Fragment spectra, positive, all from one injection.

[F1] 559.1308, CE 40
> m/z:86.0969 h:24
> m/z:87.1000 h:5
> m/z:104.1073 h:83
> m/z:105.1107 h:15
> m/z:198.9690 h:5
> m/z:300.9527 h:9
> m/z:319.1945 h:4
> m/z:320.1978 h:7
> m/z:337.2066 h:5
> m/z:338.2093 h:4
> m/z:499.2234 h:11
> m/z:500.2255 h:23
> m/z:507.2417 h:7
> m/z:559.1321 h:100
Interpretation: Fragments with one fitting formula: 104.1073 C5H14NO+, 86.0969 C5H12N+. Often a marker: 104.1073 (choline), 86.0969 (leucine or isoleucine immonium); isomers are possible. RT 9.2 min.

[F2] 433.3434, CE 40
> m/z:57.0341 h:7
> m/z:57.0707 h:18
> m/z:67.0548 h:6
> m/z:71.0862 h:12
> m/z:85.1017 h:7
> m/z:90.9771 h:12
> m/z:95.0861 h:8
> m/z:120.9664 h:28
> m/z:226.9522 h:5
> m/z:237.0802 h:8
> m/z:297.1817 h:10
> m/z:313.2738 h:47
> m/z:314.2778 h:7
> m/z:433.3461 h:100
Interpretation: Tentative composition C29H46NaO+. Another ion of the same compound would help confirm this. RT 9.1 min.

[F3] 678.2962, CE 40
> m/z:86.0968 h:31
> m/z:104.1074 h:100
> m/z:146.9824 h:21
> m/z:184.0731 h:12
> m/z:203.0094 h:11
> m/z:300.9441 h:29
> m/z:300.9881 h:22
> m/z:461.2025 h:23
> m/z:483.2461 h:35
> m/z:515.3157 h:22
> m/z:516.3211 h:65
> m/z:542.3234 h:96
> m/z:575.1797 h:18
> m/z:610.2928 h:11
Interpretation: Fragments with one fitting formula: 104.1074 C5H14NO+, 86.0968 C5H12N+. Often a marker: 104.1074 (choline); isomers are possible. RT 9.1 min.

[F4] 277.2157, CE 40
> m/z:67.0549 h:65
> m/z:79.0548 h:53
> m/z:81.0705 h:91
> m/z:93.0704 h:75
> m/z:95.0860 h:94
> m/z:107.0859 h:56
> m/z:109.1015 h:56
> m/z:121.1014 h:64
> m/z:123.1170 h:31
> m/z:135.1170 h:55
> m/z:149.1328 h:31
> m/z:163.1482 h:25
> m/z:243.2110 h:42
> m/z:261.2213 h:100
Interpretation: Tentative composition C18H29O2+. The spectrum may be mixed. RT 9.2 min.
Fragment ions: 163.1482 C12H19+ | 149.1328 C11H17+ | 135.1170 C10H15+ | 123.1170 C9H15+ | 121.1014 C9H13+ | 109.1015 C8H13+ | 107.0859 C8H11+ | 95.0860 C7H11+ | 93.0704 C7H9+ | 81.0705 C6H9+ | 79.0548 C6H7+ | 67.0549 C5H7+

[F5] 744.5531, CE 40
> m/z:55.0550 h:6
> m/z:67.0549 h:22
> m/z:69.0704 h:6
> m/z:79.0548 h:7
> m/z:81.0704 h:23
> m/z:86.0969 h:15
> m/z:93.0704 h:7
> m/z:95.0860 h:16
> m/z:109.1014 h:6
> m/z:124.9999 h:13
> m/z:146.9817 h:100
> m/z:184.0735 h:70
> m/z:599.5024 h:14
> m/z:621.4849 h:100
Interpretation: Ion formula C41H79NO8P+; adduct and structure open. Likely class: Glycerophospholipids. RT 9.2 min.
Fragment ions: 621.4849 C34H70O7P+ | 599.5024 C39H67O4+ | 184.0735 C5H15NO4P+ | 124.9999 C2H6O4P+ | 109.1014 C8H13+ | 95.0860 C7H11+ | 93.0704 C7H9+ | 86.0969 C5H12N+ | 81.0704 C6H9+ | 79.0548 C6H7+ | 69.0704 C5H9+ | 67.0549 C5H7+ | 55.0550 C4H7+

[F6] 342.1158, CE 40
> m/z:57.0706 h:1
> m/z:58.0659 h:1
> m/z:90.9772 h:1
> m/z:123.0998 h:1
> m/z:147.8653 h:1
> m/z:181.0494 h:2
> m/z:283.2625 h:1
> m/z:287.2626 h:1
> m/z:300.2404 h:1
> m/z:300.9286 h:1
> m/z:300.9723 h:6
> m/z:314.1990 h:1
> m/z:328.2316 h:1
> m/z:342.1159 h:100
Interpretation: Fragments with one fitting formula: 58.0659 C3H8N+, 57.0706 C4H9+. RT 9.2 min.

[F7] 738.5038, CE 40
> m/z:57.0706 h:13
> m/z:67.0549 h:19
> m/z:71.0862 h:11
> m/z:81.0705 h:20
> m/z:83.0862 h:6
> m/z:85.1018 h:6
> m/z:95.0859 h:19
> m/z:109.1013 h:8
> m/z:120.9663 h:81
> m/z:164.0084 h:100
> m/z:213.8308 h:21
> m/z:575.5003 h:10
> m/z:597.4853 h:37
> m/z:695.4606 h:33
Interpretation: Ion C39H74NNaO8P+, likely [M+Na]+ of C39H74NO8P; structure open. RT 9.1 min.
Fragment ions: 597.4853 C37H66NaO4+ | 575.5003 C35H68NaO4+ | 164.0084 C2H8NNaO4P+ | 109.1013 C8H13+ | 95.0859 C7H11+ | 85.1018 C6H13+ | 83.0862 C6H11+ | 81.0705 C6H9+ | 71.0862 C5H11+ | 67.0549 C5H7+ | 57.0706 C4H9+

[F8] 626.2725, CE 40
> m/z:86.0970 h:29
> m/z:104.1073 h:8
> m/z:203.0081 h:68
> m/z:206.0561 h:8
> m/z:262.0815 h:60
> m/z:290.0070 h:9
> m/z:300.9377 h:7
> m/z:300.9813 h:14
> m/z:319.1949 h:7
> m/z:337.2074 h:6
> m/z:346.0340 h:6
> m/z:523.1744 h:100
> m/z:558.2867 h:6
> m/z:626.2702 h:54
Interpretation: Fragments with one fitting formula: 104.1073 C5H14NO+, 86.0970 C5H12N+. Often a marker: 86.0970 (leucine or isoleucine immonium); isomers are possible. RT 9.1 min.

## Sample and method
Source: Triticum aestivum
Instrument: Thermo Q Exactive HF-X Orbitrap
Extract: 80% methanol
Material: grain
Strain: Zhengmai 7698
Method: positive polarity, C18
Sample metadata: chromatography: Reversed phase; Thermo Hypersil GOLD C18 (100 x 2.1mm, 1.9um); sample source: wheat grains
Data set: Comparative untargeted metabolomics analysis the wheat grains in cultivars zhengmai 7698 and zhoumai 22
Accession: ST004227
